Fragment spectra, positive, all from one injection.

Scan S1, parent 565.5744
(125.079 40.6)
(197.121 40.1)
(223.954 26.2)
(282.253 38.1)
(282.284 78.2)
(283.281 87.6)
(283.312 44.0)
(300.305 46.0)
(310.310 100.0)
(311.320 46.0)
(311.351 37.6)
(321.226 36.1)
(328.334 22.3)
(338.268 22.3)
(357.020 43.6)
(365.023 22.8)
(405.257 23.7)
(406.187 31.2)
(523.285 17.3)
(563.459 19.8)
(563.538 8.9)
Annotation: Composition C36H73N2O2+; not identified further. This scan alone may not settle the call. Observed at 9.7 min.

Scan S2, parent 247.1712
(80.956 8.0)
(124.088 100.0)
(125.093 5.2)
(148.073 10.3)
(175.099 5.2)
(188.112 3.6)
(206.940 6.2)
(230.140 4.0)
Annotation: Ion formula probably C16H23O2+. This scan alone may not settle the call. (p = 0.87). Observed at 9.9 min.

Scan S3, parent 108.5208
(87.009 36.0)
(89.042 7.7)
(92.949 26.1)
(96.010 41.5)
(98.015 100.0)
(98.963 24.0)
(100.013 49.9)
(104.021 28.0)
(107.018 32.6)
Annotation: No annotation. Observed at 10.0 min.

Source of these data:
Organism: Homo sapiens
Mass spectrometer: maXis
Study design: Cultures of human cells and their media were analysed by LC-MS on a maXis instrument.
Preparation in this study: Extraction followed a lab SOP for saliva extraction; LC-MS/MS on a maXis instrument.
Run details: material: cell culture; method: maXis
Study: Human cell cultures
